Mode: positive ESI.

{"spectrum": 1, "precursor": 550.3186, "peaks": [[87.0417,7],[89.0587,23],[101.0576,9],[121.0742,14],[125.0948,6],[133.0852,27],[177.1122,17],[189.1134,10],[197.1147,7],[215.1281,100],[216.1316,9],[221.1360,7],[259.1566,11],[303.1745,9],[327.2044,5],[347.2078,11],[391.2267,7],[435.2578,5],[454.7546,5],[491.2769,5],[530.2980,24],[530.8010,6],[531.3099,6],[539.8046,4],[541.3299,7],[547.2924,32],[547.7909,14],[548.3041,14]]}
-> Small ions: 133.0852 C6H13O3+, 89.0587 C4H9O2+. Commonly read as 133.0852 (polyethylene glycol unit), 89.0587 (polyethylene glycol unit), though other structures fit. Eluted at 3.9 min.

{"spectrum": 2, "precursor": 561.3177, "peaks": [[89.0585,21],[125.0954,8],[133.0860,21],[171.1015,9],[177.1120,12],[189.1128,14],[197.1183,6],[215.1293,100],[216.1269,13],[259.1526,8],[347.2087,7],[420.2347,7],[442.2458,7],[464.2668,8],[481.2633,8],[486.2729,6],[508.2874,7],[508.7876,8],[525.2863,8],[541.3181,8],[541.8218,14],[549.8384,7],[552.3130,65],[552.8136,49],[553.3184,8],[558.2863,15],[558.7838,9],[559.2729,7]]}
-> Small ions: 171.1015 C9H15O3+, 133.0860 C6H13O3+, 125.0954 C8H13O+. Commonly read as 133.0860 (polyethylene glycol unit), though other structures fit. Eluted at 3.9 min.

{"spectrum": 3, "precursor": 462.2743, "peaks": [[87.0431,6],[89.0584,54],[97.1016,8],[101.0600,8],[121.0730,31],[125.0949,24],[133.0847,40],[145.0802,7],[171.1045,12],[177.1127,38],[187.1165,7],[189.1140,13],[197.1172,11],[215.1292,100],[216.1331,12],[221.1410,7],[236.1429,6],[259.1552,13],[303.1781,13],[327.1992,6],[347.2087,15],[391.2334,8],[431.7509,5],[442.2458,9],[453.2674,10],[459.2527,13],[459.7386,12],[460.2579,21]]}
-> Small ions: 101.0600 C5H9O2+, 87.0431 C4H7O2+. Eluted at 3.8 min.

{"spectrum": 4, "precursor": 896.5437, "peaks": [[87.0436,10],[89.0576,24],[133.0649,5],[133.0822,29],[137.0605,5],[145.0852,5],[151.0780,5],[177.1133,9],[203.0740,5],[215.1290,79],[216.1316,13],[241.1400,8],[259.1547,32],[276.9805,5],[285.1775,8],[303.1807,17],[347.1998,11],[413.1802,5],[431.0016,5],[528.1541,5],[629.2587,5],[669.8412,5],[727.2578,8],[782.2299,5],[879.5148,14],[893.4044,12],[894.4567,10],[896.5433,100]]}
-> Precursor loses NH3 to 879.5148. Small ions: 145.0852 C7H13O3+, 87.0436 C4H7O2+. Eluted at 3.8 min.

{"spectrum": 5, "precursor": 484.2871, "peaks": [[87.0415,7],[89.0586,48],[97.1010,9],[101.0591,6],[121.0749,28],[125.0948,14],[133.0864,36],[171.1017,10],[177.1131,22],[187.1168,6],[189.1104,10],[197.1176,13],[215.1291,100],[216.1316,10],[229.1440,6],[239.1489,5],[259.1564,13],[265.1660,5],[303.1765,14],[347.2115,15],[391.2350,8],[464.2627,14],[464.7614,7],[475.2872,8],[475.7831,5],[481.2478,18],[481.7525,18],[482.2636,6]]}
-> Small ions: 121.0749 C7H9N2+, 101.0591 C5H9O2+, 97.1010 C7H13+, 89.0586 C4H9O2+. Commonly read as 89.0586 (polyethylene glycol unit), though other structures fit. Eluted at 3.9 min.

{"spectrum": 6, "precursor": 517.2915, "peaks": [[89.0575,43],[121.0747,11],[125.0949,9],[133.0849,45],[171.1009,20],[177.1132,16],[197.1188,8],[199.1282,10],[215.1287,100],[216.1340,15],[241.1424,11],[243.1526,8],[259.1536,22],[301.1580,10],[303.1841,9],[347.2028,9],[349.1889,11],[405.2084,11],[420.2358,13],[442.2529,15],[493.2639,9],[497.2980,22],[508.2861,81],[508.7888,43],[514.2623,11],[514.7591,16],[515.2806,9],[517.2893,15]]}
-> Small ions: 171.1009 C9H15O3+, 121.0747 C7H9N2+. Eluted at 3.9 min.

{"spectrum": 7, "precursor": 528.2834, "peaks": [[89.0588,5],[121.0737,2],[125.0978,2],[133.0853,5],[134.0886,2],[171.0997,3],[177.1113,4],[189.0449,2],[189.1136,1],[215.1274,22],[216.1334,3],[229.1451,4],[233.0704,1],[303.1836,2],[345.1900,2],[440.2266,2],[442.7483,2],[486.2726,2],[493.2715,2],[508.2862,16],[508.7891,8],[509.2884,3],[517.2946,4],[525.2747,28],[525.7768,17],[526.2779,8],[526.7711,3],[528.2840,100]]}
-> Small ions: 133.0853 C6H13O3+, 89.0588 C4H9O2+. Commonly read as 133.0853 (polyethylene glycol unit), 89.0588 (polyethylene glycol unit), though other structures fit. Eluted at 3.9 min.

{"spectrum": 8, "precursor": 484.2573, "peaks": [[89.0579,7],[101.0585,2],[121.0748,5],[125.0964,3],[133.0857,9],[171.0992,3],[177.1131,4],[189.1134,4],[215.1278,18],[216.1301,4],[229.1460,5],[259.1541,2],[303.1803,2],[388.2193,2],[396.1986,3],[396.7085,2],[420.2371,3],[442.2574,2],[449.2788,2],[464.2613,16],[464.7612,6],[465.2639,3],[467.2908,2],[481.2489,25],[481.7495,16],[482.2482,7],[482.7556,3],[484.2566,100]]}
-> Small ions: 133.0857 C6H13O3+, 121.0748 C7H9N2+. Commonly read as 133.0857 (polyethylene glycol unit), though other structures fit. Eluted at 3.8 min.

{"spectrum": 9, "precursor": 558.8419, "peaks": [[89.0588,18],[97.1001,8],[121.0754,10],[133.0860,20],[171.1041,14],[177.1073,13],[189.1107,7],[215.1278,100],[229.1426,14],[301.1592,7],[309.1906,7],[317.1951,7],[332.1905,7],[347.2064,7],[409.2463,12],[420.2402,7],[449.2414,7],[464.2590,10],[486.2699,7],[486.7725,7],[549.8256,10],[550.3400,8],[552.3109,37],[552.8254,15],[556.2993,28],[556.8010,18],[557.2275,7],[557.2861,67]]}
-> Small ions: 133.0860 C6H13O3+, 121.0754 C7H9N2+, 97.1001 C7H13+, 89.0588 C4H9O2+. Commonly read as 133.0860 (polyethylene glycol unit), 89.0588 (polyethylene glycol unit), though other structures fit. Eluted at 3.9 min.

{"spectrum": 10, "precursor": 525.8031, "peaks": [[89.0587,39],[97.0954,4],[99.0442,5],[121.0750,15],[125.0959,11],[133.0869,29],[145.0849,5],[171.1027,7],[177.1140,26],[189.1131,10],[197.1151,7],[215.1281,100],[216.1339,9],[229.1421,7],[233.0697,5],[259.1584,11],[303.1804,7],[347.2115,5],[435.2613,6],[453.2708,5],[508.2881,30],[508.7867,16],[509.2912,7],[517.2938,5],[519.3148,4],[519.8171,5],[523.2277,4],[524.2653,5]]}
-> Small ions: 125.0959 C8H13O+, 121.0750 C7H9N2+, 89.0587 C4H9O2+. Commonly read as 89.0587 (polyethylene glycol unit), though other structures fit. Eluted at 3.9 min.

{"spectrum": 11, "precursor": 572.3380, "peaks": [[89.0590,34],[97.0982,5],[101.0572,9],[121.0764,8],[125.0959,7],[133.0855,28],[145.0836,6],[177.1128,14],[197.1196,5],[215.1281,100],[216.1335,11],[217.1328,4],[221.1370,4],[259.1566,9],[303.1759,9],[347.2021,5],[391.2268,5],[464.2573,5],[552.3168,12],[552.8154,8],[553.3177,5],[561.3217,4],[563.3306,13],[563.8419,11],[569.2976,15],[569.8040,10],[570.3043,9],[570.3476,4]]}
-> Best ion formula, uncertain: C24H50N3O12+. A better scan would help confirm this. Eluted at 4.0 min.

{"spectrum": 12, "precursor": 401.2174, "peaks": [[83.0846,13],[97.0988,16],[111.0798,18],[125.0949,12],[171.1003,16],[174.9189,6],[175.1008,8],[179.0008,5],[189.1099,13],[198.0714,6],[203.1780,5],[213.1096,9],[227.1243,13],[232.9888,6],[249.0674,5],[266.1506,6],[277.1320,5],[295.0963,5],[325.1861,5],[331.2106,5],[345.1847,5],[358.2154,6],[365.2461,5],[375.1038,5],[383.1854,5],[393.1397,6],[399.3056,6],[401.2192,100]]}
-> Small ions: 111.0798 C7H11O+, 83.0846 C6H11+. Eluted at 4.0 min.

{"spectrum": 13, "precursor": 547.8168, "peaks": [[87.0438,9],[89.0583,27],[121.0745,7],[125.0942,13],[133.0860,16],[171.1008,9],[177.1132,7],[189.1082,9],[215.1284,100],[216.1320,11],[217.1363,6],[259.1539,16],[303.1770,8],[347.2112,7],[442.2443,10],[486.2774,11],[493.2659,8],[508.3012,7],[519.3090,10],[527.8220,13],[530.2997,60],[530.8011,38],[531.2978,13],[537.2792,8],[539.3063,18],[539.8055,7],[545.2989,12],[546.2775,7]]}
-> Small ions: 171.1008 C9H15O3+, 133.0860 C6H13O3+, 87.0438 C4H7O2+. Commonly read as 133.0860 (polyethylene glycol unit), though other structures fit. Eluted at 3.9 min.

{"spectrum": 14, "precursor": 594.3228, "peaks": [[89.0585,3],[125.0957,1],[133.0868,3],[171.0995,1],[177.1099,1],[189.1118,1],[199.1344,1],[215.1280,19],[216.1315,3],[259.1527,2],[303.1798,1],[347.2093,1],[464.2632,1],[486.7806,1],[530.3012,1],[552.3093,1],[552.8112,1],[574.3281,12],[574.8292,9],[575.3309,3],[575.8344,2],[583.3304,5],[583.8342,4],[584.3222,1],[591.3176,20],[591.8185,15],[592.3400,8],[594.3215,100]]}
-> Best ion formula, uncertain: C24H49N3NaO12+. This ion alone may not settle the call. Eluted at 4.0 min.

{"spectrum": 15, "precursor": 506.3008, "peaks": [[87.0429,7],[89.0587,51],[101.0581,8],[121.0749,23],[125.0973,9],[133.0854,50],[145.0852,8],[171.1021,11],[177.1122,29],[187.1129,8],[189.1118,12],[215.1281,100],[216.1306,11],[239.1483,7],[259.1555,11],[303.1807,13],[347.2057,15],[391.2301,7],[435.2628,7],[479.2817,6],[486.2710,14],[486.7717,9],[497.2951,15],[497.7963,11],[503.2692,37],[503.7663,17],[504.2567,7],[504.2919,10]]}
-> Small ions: 145.0852 C7H13O3+, 133.0854 C6H13O3+, 121.0749 C7H9N2+, 89.0587 C4H9O2+. Commonly read as 133.0854 (polyethylene glycol unit), 89.0587 (polyethylene glycol unit), though other structures fit. Eluted at 3.9 min.

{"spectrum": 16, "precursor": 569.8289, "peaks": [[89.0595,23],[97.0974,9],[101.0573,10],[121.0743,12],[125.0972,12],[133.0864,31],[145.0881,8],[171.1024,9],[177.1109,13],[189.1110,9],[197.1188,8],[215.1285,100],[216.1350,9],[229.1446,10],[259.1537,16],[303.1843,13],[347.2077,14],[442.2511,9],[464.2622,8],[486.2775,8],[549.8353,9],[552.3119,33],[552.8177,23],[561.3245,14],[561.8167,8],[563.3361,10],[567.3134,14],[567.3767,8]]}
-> Small ions: 89.0595 C4H9O2+. Commonly read as 89.0595 (polyethylene glycol unit), though other structures fit. Eluted at 3.9 min.

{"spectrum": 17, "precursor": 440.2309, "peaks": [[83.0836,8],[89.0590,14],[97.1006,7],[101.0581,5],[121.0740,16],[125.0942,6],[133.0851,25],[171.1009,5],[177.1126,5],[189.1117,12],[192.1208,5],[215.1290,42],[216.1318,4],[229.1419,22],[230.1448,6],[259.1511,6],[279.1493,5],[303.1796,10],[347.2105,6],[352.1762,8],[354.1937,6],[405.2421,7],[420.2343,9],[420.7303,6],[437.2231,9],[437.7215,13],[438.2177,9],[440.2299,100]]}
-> Ranked ion formulas (unconfirmed): C19H38NO8S+ (56% of fragment height). Small ions: 171.1009 C9H15O3+, 97.1006 C7H13+, 89.0590 C4H9O2+. Commonly read as 89.0590 (polyethylene glycol unit), though other structures fit. Eluted at 3.8 min.

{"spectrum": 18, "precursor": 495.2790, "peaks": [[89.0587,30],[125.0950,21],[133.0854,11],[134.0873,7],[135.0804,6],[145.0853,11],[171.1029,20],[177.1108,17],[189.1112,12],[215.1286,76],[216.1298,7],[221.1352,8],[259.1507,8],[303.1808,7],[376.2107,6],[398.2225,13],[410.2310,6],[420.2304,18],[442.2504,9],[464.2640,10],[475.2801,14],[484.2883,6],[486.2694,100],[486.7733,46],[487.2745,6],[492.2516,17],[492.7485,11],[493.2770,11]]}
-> Best ion formula, uncertain: C23H43O11+. A better scan would help confirm this. Eluted at 3.9 min.

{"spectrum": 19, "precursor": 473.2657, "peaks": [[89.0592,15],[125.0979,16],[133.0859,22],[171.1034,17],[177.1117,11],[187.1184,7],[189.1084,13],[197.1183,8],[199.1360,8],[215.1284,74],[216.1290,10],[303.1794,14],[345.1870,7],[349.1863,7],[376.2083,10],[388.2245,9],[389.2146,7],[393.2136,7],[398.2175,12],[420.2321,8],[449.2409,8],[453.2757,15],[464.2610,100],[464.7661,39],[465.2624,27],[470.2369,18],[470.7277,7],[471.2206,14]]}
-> Small ions: 133.0859 C6H13O3+, 89.0592 C4H9O2+. Commonly read as 133.0859 (polyethylene glycol unit), though other structures fit. Eluted at 3.8 min.
